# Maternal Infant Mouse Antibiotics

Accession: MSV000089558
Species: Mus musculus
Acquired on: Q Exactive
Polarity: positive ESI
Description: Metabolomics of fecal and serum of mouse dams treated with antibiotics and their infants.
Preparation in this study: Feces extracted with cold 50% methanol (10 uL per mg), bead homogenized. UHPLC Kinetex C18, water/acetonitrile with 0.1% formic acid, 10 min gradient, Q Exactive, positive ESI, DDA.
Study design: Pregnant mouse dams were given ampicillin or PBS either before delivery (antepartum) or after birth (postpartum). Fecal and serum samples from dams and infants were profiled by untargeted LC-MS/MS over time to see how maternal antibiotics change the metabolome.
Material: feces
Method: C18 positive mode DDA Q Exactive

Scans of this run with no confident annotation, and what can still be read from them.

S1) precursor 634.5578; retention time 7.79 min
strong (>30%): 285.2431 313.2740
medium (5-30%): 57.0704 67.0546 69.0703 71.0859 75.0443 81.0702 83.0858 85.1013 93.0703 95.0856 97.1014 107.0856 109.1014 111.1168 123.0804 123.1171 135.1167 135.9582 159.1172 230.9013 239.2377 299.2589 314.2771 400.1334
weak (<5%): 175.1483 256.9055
Fragments with one fitting formula: 159.1172 C12H15+, 123.1171 C9H15+, 123.0804 C8H11O+, 111.1168 C8H15+, 109.1014 C8H13+, 107.0856 C8H11+, 97.1014 C7H13+, 95.0856 C7H11+, 93.0703 C7H9+, 85.1013 C6H13+, 83.0858 C6H11+, 81.0702 C6H9+, 75.0443 C3H7O2+, 71.0859 C5H11+, 69.0703 C5H9+, 67.0546 C5H7+, 57.0704 C4H9+. No formula scored well. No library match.

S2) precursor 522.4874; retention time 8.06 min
strong (>30%): 262.2533 [C18H32N+]
medium (5-30%): 95.0858 [C7H11+] 250.2538 [C17H32N+] 263.2568 265.2730 280.2636 [C18H34NO+]
weak (<5%): 60.0449 67.0547 71.0858 81.0700 94.0653 [C6H8N+] 109.1014 121.0056 133.1018 155.9758 180.8732 206.8254 242.2481 [C15H32NO+] 245.8437 281.2669
A weak lead: Cer 33:2;O2, C33H63NO3, [M+H]+. Confidence 0.64.

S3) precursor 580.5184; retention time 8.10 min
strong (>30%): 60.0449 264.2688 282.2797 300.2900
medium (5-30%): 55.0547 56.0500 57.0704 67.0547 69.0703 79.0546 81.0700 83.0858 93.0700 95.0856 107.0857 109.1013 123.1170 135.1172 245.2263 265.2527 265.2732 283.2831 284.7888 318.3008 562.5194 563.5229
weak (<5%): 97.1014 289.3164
Fragments with one fitting formula: 123.1170 C9H15+, 109.1013 C8H13+, 107.0857 C8H11+, 95.0856 C7H11+, 93.0700 C7H9+, 83.0858 C6H11+, 81.0700 C6H9+, 79.0546 C6H7+, 69.0703 C5H9+, 67.0547 C5H7+, 60.0449 C2H6NO+, 57.0704 C4H9+, 56.0500 C3H6N+, 55.0547 C4H7+. No formula scored well. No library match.

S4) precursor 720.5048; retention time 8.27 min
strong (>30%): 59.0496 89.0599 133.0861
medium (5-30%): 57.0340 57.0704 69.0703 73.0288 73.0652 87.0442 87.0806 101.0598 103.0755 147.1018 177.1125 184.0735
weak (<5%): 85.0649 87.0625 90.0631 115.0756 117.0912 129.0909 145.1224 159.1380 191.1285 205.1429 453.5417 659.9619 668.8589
Tentative formulas, best first: C41H70NO9+ (95% of fragment height). If right, neutral C41H69NO9, [M+H]+. Assuming C41H70NO9+: fragment formulas: 147.1018 C7H15O3+, 115.0756 C6H11O2+, 103.0755 C5H11O2+, 101.0598 C5H9O2+, 87.0806 C5H11O+, 87.0442 C4H7O2+, 73.0652 C4H9O+, 73.0288 C3H5O2+, 69.0703 C5H9+, 59.0496 C3H7O+, 57.0704 C4H9+, 57.0340 C3H5O+. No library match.

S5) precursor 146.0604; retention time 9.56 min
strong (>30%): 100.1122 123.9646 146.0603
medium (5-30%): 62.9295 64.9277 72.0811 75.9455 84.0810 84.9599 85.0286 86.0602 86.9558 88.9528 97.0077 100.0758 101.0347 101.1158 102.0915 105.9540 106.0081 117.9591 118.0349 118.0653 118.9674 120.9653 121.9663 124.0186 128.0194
Tentative composition C9H8NO+. The call may need more than this one scan. Some main peaks are unassigned, so the spectrum may be mixed.
